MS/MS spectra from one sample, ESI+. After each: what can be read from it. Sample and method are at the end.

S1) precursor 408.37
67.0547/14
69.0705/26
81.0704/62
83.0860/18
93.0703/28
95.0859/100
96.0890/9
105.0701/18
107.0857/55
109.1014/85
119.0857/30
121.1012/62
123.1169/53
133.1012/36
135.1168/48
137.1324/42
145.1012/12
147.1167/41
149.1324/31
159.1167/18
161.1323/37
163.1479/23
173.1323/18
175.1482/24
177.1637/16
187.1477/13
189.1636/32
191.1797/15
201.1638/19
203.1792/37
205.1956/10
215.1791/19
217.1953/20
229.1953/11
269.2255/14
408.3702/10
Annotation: Tentative composition C30H47+. The selected precursor is its M+1 isotope peak. Estimated probability 0.57. Retention time: 8.5 min.

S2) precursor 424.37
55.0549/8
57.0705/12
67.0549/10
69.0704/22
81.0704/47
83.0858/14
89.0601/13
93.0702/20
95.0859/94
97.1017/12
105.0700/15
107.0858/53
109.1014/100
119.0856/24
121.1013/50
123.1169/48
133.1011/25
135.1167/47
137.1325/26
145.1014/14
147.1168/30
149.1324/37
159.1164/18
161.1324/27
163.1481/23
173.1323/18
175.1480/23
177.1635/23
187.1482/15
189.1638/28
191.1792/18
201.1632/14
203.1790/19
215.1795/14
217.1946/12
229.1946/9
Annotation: Fragments with one fitting formula: 137.1325 C10H17+, 119.0856 C9H11+, 109.1014 C8H13+, 107.0858 C8H11+, 105.0700 C8H9+, 97.1017 C7H13+, 95.0859 C7H11+, 93.0702 C7H9+, 89.0601 C4H9O2+, 83.0858 C6H11+, 81.0704 C6H9+, 69.0704 C5H9+, 67.0549 C5H7+, 57.0705 C4H9+, 55.0549 C4H7+. No formula scored well. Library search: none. Retention time: 8.5 min.

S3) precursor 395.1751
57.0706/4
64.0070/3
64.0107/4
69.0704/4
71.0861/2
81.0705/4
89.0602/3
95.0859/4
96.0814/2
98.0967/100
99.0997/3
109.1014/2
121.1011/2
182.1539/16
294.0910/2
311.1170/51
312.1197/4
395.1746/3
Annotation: Fragments with one fitting formula: 98.0967 C6H12N+. No formula scored well. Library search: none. Retention time: 8.4 min.

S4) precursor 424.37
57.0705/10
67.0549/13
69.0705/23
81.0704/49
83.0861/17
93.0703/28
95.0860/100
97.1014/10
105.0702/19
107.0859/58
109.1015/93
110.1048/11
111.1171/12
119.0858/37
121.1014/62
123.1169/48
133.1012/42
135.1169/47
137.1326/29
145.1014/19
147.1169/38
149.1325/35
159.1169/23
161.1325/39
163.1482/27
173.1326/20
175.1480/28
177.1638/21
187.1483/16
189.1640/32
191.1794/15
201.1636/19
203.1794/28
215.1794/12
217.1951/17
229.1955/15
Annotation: Fragments with one fitting formula: 137.1326 C10H17+, 119.0858 C9H11+, 111.1171 C8H15+, 109.1015 C8H13+, 107.0859 C8H11+, 105.0702 C8H9+, 97.1014 C7H13+, 95.0860 C7H11+, 93.0703 C7H9+, 83.0861 C6H11+, 81.0704 C6H9+, 69.0705 C5H9+, 67.0549 C5H7+, 57.0705 C4H9+. No formula scored well. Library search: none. Retention time: 8.4 min.

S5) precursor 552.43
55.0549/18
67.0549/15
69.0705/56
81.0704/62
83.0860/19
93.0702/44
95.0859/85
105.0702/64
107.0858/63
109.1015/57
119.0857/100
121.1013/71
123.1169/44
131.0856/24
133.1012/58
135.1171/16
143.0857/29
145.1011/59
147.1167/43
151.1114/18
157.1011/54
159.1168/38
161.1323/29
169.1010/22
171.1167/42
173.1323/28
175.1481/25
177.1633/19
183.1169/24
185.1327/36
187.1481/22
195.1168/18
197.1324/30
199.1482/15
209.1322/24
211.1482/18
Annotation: Fragments with one fitting formula: 171.1167 C13H15+, 169.1010 C13H13+, 157.1011 C12H13+, 143.0857 C11H11+, 131.0856 C10H11+, 119.0857 C9H11+, 109.1015 C8H13+, 107.0858 C8H11+, 105.0702 C8H9+, 95.0859 C7H11+, 93.0702 C7H9+, 83.0860 C6H11+, 81.0704 C6H9+, 69.0705 C5H9+, 67.0549 C5H7+, 55.0549 C4H7+. No formula scored well. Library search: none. Retention time: 8.5 min.

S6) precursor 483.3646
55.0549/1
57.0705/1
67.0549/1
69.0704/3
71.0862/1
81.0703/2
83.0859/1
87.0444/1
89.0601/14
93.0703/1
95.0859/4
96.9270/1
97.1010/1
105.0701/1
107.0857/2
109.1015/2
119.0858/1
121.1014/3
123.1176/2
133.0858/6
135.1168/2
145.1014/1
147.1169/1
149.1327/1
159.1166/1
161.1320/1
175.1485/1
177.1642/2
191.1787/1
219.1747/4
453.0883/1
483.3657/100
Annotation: Fragments with one fitting formula: 119.0858 C9H11+, 109.1015 C8H13+, 107.0857 C8H11+, 105.0701 C8H9+, 97.1010 C7H13+, 95.0859 C7H11+, 93.0703 C7H9+, 89.0601 C4H9O2+, 81.0703 C6H9+, 71.0862 C5H11+, 69.0704 C5H9+, 67.0549 C5H7+, 57.0705 C4H9+, 55.0549 C4H7+. Often a marker: 89.0601 (polyethylene glycol unit); isomers are possible. No formula scored well. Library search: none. Retention time: 8.5 min.

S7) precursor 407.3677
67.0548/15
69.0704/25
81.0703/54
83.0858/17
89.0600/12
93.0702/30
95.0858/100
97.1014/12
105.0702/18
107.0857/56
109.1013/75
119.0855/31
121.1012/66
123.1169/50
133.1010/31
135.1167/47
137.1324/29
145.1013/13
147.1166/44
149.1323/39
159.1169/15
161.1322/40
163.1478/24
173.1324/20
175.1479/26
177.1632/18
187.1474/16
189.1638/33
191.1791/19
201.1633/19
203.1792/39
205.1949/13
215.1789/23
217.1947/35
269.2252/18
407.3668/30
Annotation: Fragments with one fitting formula: 137.1324 C10H17+, 119.0855 C9H11+, 109.1013 C8H13+, 107.0857 C8H11+, 105.0702 C8H9+, 97.1014 C7H13+, 95.0858 C7H11+, 93.0702 C7H9+, 89.0600 C4H9O2+, 83.0858 C6H11+, 81.0703 C6H9+, 69.0704 C5H9+, 67.0548 C5H7+. No formula scored well. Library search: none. Retention time: 8.5 min.

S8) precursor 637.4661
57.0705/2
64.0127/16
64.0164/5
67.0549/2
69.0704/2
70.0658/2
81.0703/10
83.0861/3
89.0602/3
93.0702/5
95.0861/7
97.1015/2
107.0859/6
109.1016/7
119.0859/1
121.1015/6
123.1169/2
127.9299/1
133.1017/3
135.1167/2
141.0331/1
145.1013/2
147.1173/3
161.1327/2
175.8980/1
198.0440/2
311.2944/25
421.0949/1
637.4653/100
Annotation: Fragments with one fitting formula: 119.0859 C9H11+, 109.1016 C8H13+, 107.0859 C8H11+, 97.1015 C7H13+, 95.0861 C7H11+, 93.0702 C7H9+, 89.0602 C4H9O2+, 83.0861 C6H11+, 81.0703 C6H9+, 70.0658 C4H8N+, 69.0704 C5H9+, 67.0549 C5H7+, 57.0705 C4H9+. No formula scored well. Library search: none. Retention time: 8.4 min.

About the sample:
Species: Euphorbiaceae
Instrument: Q-Exactive Plus
Study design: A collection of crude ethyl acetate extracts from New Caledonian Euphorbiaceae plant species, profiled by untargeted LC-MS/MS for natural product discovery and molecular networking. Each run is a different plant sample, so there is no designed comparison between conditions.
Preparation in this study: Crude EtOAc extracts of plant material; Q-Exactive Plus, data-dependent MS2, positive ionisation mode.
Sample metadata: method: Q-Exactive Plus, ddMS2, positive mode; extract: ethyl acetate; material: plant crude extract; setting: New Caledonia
Title: New Caledonian Euphorbiaceae part1
Tags: euphorbiaceae, new-caledonia
